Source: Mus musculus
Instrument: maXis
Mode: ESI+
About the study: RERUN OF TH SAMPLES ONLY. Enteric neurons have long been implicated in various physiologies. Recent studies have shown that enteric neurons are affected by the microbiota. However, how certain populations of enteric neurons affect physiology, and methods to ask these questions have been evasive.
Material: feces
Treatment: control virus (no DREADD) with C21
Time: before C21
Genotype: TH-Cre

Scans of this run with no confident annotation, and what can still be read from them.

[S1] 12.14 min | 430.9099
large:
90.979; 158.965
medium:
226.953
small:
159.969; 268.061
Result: Likely inorganic or metal-containing ion.

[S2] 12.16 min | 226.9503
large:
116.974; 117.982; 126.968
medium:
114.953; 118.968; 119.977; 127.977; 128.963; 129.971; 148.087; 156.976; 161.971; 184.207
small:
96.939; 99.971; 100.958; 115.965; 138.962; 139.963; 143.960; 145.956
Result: Likely inorganic or metal-containing ion.

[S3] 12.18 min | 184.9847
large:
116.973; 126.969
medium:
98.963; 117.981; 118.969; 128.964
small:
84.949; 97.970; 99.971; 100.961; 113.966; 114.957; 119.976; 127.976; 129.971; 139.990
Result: Likely inorganic or metal-containing ion.

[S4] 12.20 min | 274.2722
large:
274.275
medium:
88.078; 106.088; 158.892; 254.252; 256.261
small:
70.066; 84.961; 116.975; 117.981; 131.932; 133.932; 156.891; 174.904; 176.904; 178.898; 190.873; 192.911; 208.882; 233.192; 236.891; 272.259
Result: Tentative composition C16H36NO2+.

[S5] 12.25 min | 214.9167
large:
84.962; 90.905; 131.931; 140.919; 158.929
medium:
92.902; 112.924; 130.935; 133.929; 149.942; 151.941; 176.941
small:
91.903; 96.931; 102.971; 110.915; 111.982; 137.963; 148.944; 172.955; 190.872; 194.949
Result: Likely inorganic or metal-containing ion.

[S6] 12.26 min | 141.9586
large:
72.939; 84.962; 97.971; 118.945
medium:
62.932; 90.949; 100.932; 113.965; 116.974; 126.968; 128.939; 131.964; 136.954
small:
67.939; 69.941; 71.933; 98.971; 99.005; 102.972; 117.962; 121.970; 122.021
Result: Likely inorganic or metal-containing ion.

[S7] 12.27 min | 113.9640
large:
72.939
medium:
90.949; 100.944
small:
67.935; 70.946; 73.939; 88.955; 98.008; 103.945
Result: Likely inorganic or metal-containing ion.

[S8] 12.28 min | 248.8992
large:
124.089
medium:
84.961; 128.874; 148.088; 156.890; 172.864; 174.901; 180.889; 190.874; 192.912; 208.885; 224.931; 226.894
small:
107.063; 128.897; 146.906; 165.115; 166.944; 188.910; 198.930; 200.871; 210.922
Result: Likely inorganic or metal-containing ion.

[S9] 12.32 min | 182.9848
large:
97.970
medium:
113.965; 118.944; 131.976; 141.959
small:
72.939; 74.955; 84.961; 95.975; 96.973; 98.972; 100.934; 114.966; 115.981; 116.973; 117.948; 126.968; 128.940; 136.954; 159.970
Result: Likely inorganic or metal-containing ion.
